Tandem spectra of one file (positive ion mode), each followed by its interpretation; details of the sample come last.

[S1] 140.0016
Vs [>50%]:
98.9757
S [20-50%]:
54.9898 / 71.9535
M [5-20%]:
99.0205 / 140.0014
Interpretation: Likely inorganic or metal-containing ion. Confidence 0.80. Observed at 1.4 min.

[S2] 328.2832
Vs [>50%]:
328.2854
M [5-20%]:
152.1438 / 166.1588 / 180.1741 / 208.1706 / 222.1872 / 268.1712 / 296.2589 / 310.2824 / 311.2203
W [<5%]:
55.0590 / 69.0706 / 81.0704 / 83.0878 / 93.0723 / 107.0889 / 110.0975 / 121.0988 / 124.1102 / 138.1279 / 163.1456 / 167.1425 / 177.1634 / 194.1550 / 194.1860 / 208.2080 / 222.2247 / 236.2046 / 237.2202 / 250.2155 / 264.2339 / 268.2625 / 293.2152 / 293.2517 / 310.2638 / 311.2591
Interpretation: Best ion formula, uncertain: C19H38NO3+. Observed at 1.5 min.

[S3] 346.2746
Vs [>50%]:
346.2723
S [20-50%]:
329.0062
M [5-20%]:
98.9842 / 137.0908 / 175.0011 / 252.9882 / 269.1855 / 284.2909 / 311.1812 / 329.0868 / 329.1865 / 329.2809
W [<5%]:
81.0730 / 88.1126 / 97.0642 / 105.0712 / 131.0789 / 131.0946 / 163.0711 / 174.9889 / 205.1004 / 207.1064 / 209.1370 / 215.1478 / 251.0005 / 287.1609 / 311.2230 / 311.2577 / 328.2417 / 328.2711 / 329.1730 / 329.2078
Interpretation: Best ion formula, uncertain: C22H36NO2+. This scan alone may not settle the call. Observed at 1.7 min.

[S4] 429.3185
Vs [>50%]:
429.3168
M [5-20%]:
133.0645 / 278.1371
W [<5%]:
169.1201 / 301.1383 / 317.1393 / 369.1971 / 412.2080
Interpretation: Composition C22H46NaO6+; not identified further. This ion alone may not settle the call. Observed at 1.7 min.

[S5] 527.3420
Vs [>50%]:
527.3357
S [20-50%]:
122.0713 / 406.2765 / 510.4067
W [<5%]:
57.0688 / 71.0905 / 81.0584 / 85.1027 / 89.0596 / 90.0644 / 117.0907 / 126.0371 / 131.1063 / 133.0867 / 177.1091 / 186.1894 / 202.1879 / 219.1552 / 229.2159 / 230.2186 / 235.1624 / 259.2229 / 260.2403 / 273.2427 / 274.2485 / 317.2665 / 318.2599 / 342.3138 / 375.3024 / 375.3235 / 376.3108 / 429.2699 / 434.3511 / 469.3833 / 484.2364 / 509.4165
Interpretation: Small ions: 133.0867 C6H13O3+, 89.0596 C4H9O2+. Formula: undetermined. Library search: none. Observed at 1.7 min.

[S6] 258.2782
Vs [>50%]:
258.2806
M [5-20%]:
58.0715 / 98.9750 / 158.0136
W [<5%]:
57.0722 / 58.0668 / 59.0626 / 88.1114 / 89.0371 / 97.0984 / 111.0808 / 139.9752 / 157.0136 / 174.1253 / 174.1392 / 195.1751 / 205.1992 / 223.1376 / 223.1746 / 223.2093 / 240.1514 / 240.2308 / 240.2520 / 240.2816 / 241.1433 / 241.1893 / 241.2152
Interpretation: Small ions: 88.1114 C5H14N+. Formula: undetermined. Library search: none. Observed at 1.8 min.

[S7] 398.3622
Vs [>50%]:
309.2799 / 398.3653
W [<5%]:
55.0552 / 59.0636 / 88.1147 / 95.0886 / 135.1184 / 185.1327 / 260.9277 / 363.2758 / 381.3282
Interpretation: Ranked ion formulas (unconfirmed): C24H48NO3+ (score 0.69, explains 47%). The first would be C24H47NO3 as [M+H]+. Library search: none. Observed at 1.9 min.

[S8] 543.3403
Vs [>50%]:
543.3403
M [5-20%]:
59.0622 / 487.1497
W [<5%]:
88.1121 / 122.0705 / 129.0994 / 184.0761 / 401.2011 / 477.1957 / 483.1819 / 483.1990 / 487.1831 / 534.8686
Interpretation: Small ions: 122.0705 C6H8N3+, 88.1121 C5H14N+. Formula: undetermined. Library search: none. Observed at 2.0 min.

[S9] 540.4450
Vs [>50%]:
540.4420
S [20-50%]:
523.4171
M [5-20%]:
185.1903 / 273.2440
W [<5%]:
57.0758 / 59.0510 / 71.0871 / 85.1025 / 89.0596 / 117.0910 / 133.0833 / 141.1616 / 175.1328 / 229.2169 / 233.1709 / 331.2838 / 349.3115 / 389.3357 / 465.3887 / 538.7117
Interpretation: Ranked ion formulas (unconfirmed): C32H62NO3S+ (score 0.11, explains 57%). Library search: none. Observed at 2.0 min.

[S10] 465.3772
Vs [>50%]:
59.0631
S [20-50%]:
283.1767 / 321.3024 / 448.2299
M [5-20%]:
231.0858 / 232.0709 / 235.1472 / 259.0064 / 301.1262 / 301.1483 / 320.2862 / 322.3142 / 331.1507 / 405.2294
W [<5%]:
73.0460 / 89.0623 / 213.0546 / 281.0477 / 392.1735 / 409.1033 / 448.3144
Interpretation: Composition C25H53O7+; not identified further. This ion alone may not settle the call. Observed at 2.0 min.

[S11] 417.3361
Vs [>50%]:
417.3358 [C27H45O3+ precursor]
S [20-50%]:
399.3242 [C27H43O2+]
M [5-20%]:
371.3390 / 381.3102
W [<5%]:
131.0872 / 135.1120 / 149.0182 / 149.1414 / 169.1057 / 171.1219 / 173.1395 / 179.1088 / 193.1912 / 197.1343 / 201.1596 / 227.1800 [C17H23+] / 233.1570 / 247.2462 / 257.2255 [C19H29+] / 269.1867 / 289.2624 / 298.2798 / 303.2324 [C20H31O2+] / 305.2610 / 341.2745 / 343.1858 / 343.2919 / 353.3182 [C26H41+] / 353.3580 / 354.9411 / 357.3156 [C25H41O+] / 357.3338 / 363.3010 / 371.3210 / 381.2974 / 381.3295
Interpretation: Likely formula C27H44O3 ([M+H]+, ion C27H45O3+). Likely class: Steroids and steroid derivatives. Confidence 0.80. Observed at 2.2 min.
Structure candidates for C27H44O3 [M+H]+, most likely first: 7-keto-25-hydroxycholesterol, CC(CCCC(C)(C)O)C1CCC2C3C(=O)C=C4CC(O)CCC4(C)C3CCC12C: 0.15; CC(CCCC(C)(C)O)C1CC(=O)C2=C3CCC4CC(O)CCC4(C)C3CCC21C: 0.10; 2,22,25-trideoxyecdysone, CC(C)CCCC(C)C1CCC2(O)C3=CC(=O)C4CC(O)CCC4(C)C3CCC12C: 0.05; CC(C)CCCC(C)C1CCC2C3C4OCC5(CCCCC5(O)C4=O)C3CCC12C: 0.03; none of these: 0.67

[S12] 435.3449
Vs [>50%]:
399.3277 [C27H43O2+] / 417.3356 [C27H45O3+]
S [20-50%]:
381.3076
M [5-20%]:
59.0630 / 163.1489 [C12H19+] / 247.2407 [C18H31+] / 305.2522 / 333.2769 [C22H37O2+] / 339.3059 [C25H39+] / 353.3159 / 357.3127 / 371.3356
W [<5%]:
111.0802 / 119.0862 / 131.0815 / 135.1186 / 157.0943 / 159.1145 / 173.1384 / 185.1318 / 187.1600 / 205.1964 / 215.1824 / 216.9490 / 275.2669 / 297.2621 / 305.2384 / 315.2523 / 337.1906 / 354.3204 / 363.3148 / 374.9813 / 379.0862 / 379.1037 / 381.3372 [C24H45O3+] / 400.3274
Interpretation: Best ion formula, uncertain: C27H47O4+. This ion alone may not settle the call. Confidence 0.64. Observed at 2.2 min.

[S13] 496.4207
Vs [>50%]:
496.4218 [C26H58NO7+ precursor]
S [20-50%]:
287.2577 / 479.3923 [C26H55O7+]
M [5-20%]:
89.0610 / 229.2150 [C14H29O2+]
W [<5%]:
57.0718 / 71.0866 / 85.1045 / 87.0471 / 101.0943 / 104.1088 / 117.0957 / 131.1085 / 133.0824 / 141.1659 / 147.1022 [C7H15O3+] / 161.1195 / 175.1341 / 184.0718 / 218.1367 / 219.1415 / 283.1790 / 313.2856 / 345.3056 / 377.1299 / 403.3377 / 436.1048 / 478.3395
Interpretation: Likely formula C26H54O7 ([M+NH4]+, ion C26H58NO7+). Likely class: Organooxygen compounds. This scan alone may not settle the call. Confidence 0.88. Observed at 2.2 min.

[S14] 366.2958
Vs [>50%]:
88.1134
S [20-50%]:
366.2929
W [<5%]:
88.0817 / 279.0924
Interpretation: Composition C20H41NNaO3+; not identified further. This ion alone may not settle the call. Observed at 2.2 min.

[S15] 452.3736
Vs [>50%]:
417.3362 [C27H45O3+] / 435.3480 [C27H47O4+]
S [20-50%]:
381.3155 [C27H41O+] / 399.3251 [C27H43O2+]
M [5-20%]:
310.1681 / 351.1954 / 353.3217 [C26H41+] / 357.3124
W [<5%]:
127.1492 / 133.0958 / 149.0202 / 149.0324 / 159.1089 / 189.1620 / 199.1486 / 211.1369 / 213.1567 / 227.1781 / 239.1480 / 241.1877 / 247.2416 [C18H31+] / 273.2107 / 293.1726 / 301.2161 / 305.2503 / 309.3006 / 333.2863 / 337.2897 / 363.2998 / 371.3185 / 389.2714 / 392.1594 / 392.1812 / 399.2983 / 411.2176 / 435.4087
Interpretation: Likely formula C27H46O4 ([M+NH4]+, ion C27H50NO4+). Confidence 0.80. Observed at 2.2 min.
Structure candidates for C27H46O4 [M+NH4]+, most likely first: CC(C)CCCC(C)C1CCC2C(CC(=O)O)C(C3(C)CCC(O)CC3=O)CCC12C: 0.20; CC(C)CCCC(C)C1CCC2C3OC(=O)CC4C(O)C(O)CCC4(C)C3CCC12C: 0.15; CC(C)CCCC(C)C1CCC2C3CC(=O)OC(C)(CCCCC(=O)O)C3CCC12C: 0.08; CC(C)CCCC(C)C1CCC2C3CC(=O)C4(O)CC(O)C(O)CC4(C)C3CCC12C: 0.04; none of these: 0.53

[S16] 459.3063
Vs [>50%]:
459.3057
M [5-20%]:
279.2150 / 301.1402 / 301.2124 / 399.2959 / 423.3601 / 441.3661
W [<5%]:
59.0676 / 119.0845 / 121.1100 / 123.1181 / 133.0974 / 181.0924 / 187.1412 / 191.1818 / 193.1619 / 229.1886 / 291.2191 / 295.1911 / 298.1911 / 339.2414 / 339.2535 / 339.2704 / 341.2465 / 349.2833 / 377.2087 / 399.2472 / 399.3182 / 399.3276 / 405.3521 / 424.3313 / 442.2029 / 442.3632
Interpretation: Best ion formula, uncertain: C23H48KO6+. This ion alone may not settle the call. Observed at 2.2 min.

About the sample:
Source: Homo sapiens
Time: 24 hours
Strain: HuH-7_Lok
Treatment: BSA-oleic acid
Dose: 200 uM
Material: cells
Medium: delipidated serum DMEM
Method: positive mode QTOF
Genotype: scrambled control
Dataset: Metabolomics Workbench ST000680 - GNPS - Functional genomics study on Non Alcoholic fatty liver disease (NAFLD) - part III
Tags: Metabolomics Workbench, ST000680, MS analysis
